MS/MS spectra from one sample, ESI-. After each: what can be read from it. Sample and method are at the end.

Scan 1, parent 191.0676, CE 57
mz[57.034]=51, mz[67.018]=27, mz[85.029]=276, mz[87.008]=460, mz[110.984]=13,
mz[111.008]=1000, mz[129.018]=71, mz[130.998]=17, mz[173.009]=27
Ion formula probably C6H11N2O5-. The spectrum may be mixed. Retention 2.6 min.
Assigned peaks: 57.034 C3H5O- loss of C3H6N2O4; 85.029 C4H5O2- loss of C2H6N2O3; 87.008 C3H3O3- loss of C3H8N2O2; 111.008 C5H3O3- loss of CH8N2O2; 129.018 C5H5O4- loss of CH6N2O

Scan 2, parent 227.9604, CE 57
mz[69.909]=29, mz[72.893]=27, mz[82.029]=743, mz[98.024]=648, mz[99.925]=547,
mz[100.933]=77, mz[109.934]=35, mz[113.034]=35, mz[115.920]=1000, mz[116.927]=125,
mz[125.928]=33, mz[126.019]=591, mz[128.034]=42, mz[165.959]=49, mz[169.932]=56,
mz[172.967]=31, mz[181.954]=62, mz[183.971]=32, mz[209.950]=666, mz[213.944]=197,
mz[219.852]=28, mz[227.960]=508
Likely inorganic or metal-containing ion. Retention 2.6 min.

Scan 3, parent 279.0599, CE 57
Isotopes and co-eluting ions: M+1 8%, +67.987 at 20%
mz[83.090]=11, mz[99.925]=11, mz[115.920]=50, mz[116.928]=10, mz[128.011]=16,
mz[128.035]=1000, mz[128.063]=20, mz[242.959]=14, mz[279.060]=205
[M+Na-2H]- of C10H14N2O6; a weak lead is PyroGlu-Glu, O=C(O)CCC(NC(=O)C1CCC(=O)N1)C(=O)O or something close to it. Likely class: Carboxylic acids and derivatives. Another ion of the same compound would help confirm this. Retention 2.6 min.
Assigned peaks: 128.035 C5H6NO3- loss of C5H6NNaO3; 279.060 precursor

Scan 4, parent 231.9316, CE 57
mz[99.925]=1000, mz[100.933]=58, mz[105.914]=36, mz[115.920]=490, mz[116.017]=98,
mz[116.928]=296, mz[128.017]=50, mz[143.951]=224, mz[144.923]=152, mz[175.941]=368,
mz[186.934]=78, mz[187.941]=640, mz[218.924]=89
Likely inorganic or metal-containing ion. Retention 2.6 min.

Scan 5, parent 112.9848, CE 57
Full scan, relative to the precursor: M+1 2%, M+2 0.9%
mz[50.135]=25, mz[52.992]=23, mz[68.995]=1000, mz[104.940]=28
[M-H]- of C2HF3O2, probably Trifluoroacetic acid, O=C(O)C(F)(F)F. Retention 2.6 min.
Chance of each structure for C2HF3O2 [M-H]-: Trifluoroacetic acid, O=C(O)C(F)(F)F, p=0.77; not listed, p=0.23
Assigned peaks: 68.995 CF3- loss of CO2

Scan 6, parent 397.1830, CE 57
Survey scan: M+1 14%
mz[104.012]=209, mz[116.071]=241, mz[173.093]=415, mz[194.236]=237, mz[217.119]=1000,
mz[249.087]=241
Precursor loses C6H12O6 to 217.119. Tentative formulas, best first: C15H29N2O10- 0.45. Retention 2.6 min.

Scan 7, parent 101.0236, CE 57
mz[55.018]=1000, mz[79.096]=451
Ion formula C4H5O3-; adduct and structure open. This scan alone may not settle the call. The spectrum may be mixed. Retention 2.6 min.
Assigned peaks: 55.018 C3H3O- loss of CH2O2

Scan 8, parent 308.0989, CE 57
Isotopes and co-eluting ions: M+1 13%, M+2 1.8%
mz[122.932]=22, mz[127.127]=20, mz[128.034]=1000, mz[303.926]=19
Ion formula probably C11H18NO9-. Retention 2.6 min.
Chance of each structure for C11H19NO9 [M-H]-: NC(CCC(=O)OC1OC(CO)C(O)C(O)C1O)C(=O)O, p=0.43; not listed, p=0.57
Assigned peaks: 128.034 C5H6NO3- loss of C6H12O6

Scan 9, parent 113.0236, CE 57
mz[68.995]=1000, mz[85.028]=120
Ion formula C5H5O3-; adduct and structure open. Possibly formed in the source. Some main peaks are unassigned, so the spectrum may be mixed. The spectrum may be mixed. Retention 2.6 min.

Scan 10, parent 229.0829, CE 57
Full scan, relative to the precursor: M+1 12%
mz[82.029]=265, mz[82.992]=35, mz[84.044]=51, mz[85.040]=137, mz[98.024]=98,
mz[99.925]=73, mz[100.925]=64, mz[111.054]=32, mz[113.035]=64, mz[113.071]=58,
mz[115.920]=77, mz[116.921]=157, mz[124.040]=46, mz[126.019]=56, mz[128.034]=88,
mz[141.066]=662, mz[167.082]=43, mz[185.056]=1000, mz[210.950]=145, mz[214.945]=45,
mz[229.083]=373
Likely CC(O)C(NC(=O)C1CCC(=O)N1)C(=O)O or a close isomer (C9H14N2O5, [M-H]-). Likely class: Carboxylic acids and derivatives. Retention 2.6 min.
Chance of each structure for C9H14N2O5 [M-H]-: CC(O)C(NC(=O)C1CCC(=O)N1)C(=O)O, p=0.70; not listed, p=0.30
Assigned peaks: 82.029 C4H4NO- loss of C5H9NO4; 84.044 C4H6NO- loss of C5H7NO4; 85.040 C3H5N2O- loss of C6H8O4; 98.024 C4H4NO2- loss of C5H9NO3; 113.035 C4H5N2O2- loss of C5H8O3; 113.071 C5H9N2O- loss of C4H4O4; 124.040 C6H6NO2- loss of C3H7NO3; 126.019 C5H4NO3- loss of C4H9NO2; 128.034 C5H6NO3- loss of C4H7NO2; 141.066 C6H9N2O2- loss of C3H4O3; 167.082 C8H11N2O2- loss of CH2O3; 185.056 C7H9N2O4- loss of C2H4O; 229.083 precursor

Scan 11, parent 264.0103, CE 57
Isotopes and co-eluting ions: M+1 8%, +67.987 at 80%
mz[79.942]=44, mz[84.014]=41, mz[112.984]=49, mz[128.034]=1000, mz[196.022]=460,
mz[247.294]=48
Tentative formulas, best first: C8H11NO5PS- 0.16. Retention 2.6 min.

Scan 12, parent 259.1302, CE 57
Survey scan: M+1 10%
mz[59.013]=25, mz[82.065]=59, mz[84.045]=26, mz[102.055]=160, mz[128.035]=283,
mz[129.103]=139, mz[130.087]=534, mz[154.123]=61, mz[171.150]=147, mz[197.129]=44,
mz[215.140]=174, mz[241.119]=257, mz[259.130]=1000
[M-H]- of C11H20N2O5; a weak lead is Leu-Glu, CC(C)CC(N)C(=O)NC(CCC(=O)O)C(=O)O or something close to it. Likely class: Carboxylic acids and derivatives. Retention 2.6 min.
Chance of each structure for C11H20N2O5 [M-H]-: Leu-Glu, CC(C)CC(N)C(=O)NC(CCC(=O)O)C(=O)O, p=0.10; Isoleucylglutamate, CCC(C)C(N)C(=O)NC(CCC(=O)O)C(=O)O, p=0.07; not listed, p=0.83
Assigned peaks: 59.013 C2H3O2-; 82.065 C5H8N- loss of C6H11NO5; 84.045 C4H6NO- loss of C7H13NO4; 102.055 C4H8NO2- loss of C7H11NO3; 128.035 C5H6NO3- loss of C6H13NO2; 129.103 C6H13N2O- loss of C5H6O4; 130.087 C6H12NO2- loss of C5H7NO3; 154.123 C9H16NO- loss of C2H3NO4; 171.150 C9H19N2O- loss of C2O4; 197.129 C10H17N2O2- loss of CH2O3; 215.140 C10H19N2O3- loss of CO2; 241.119 C11H17N2O4- loss of H2O; 259.130 precursor

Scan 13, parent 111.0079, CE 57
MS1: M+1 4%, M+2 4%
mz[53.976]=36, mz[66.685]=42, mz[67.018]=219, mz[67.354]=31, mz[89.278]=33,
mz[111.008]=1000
C5H3O3-; most likely C5H4O3 as [M-H]-. No structure assigned. This scan alone may not settle the call. Retention 2.6 min.
Chance of each structure for C5H4O3 [M-H]-: Citraconic anhydride, CC1=CC(=O)OC1=O, p=0.08; 2-Furoic acid, O=C(O)c1ccco1, p=0.05; 4-hydroxy-5-methylidenefuran-2-one, C=C1OC(=O)C=C1O, p=0.04; 3-Furoic acid, O=C(O)c1ccoc1, p=0.03; not listed, p=0.80
Assigned peaks: 67.018 C4H3O- loss of CO2; 111.008 precursor

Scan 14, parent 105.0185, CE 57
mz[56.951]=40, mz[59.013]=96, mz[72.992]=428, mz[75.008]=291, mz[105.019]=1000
Ion formula probably C3H5O4-. Retention 2.6 min.
Assigned peaks: 59.013 C2H3O2- loss of CH2O2; 72.992 C2HO3- loss of CH4O; 75.008 C2H3O3- loss of CH2O; 105.019 precursor

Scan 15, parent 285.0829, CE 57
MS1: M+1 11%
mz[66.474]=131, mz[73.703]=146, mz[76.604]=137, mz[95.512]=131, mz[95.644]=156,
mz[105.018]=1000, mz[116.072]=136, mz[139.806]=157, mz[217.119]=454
Ion formula probably C9H17O10-. Some main peaks are unassigned, so the spectrum may be mixed. Retention 2.6 min.

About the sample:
MS platform: Thermo Q Exactive HF hybrid Orbitrap
Study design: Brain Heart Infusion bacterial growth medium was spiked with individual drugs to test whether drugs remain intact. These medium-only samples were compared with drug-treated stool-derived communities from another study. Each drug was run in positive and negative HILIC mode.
Treatment: vehicle (DMSO)
Run type: medium control
Dose: 20 µM
Material: bacterial growth medium
Medium: Brain Heart Infusion
Study: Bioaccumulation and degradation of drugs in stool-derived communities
